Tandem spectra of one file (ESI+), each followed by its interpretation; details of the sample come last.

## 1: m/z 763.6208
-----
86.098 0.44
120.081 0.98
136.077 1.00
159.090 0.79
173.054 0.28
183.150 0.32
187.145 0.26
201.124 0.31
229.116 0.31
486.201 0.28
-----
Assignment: Fragments with one fitting formula: 120.081 C8H10N+. RT 5.1 min.

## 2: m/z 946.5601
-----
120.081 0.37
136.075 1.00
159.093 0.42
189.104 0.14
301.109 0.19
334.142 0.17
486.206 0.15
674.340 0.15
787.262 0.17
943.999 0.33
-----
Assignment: Fragments with one fitting formula: 120.081 C8H10N+. RT 5.1 min.

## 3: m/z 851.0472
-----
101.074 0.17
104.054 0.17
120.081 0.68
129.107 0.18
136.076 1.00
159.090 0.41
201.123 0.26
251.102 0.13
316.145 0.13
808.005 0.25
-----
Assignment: Fragments with one fitting formula: 136.076 C8H10NO+, 120.081 C8H10N+. RT 5.1 min.

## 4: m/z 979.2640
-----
91.056 0.11
101.067 0.13
120.081 0.37 [C8H10N+]
136.076 1.00 [C8H10NO+]
159.091 0.36 [C10H11N2+]
207.109 0.12
251.099 0.11
655.875 0.11
780.432 0.16
789.351 0.11
-----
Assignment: Tentative composition C42H52KN8O13S2+. RT 5.2 min.

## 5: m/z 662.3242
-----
140.070 0.35 [C7H10NO2+]
152.070 0.35 [C8H10NO2+]
188.092 0.89 [C8H14NO4+]
206.099 0.18
220.037 0.19 [C7H11NO5P+]
294.075 0.14
359.256 1.00 [C23H35O3+]
360.260 0.18
560.269 0.14
578.284 0.36
-----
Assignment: Tentative composition C31H53NO12P+. RT 6.0 min.
Possible structures for C31H52NO12P [M+H]+ (probability): CCC=CCC=CCC=CCC=CCC=CCCCC(=O)OCC(O)COP(=O)(O)OCCNCC1(O)OCC(O)C(O)C1O (in silico) 0.11; CCC=CCC=CCC=CCC=CCC=CCCCC(=O)OC(CO)COP(=O)(O)OCCNCC1(O)OCC(O)C(O)C1O (in silico) 0.05; other 0.84

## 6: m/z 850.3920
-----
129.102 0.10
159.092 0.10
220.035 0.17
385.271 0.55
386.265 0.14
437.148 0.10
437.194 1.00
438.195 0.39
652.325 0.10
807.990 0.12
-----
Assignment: Fragments with one fitting formula: 159.092 C10H11N2+, 129.102 C6H13N2O+. RT 6.0 min.

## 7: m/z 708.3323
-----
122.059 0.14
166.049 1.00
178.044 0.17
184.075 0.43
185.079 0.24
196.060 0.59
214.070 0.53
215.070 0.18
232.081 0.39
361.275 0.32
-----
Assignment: Unknown. RT 6.5 min.

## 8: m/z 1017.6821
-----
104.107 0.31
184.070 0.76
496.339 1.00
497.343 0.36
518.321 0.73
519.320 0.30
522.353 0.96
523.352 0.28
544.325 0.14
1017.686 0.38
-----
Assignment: Fragments with one fitting formula: 104.107 C5H14NO+. RT 6.7 min.

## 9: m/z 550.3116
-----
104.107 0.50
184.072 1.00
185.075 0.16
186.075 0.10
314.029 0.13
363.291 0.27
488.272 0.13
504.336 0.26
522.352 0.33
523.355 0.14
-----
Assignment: Fragments with one fitting formula: 104.107 C5H14NO+. RT 6.8 min.

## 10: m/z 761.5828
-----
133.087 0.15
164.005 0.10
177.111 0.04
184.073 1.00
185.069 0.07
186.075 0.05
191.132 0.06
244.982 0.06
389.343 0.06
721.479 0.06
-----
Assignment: Tentatively the lipid PC 34:1 (C42H82NO8P, [M+H]+). The selected precursor is its M+1 isotope peak. RT 9.2 min.

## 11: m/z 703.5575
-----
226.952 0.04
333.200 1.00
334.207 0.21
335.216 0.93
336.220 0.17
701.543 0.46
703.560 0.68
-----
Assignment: Tentative composition C45H76NaO4+. A better scan would help confirm this. RT 11.1 min.

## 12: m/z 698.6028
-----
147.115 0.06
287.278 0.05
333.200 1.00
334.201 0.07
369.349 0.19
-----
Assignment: Tentative composition C45H80NO4+. This ion alone may not settle the call. Much of the strong signal is not assigned to this ion. RT 11.1 min.

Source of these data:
Sample origin: Mus musculus
Instrument: maXis 4G
Study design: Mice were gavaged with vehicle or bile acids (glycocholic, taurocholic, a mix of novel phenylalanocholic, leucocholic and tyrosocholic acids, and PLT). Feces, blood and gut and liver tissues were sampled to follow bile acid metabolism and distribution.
Extract: methanol-water (7:3)
Treatment: vehicle
Material: liver
Project: Bile acids gavage experiment
MassIVE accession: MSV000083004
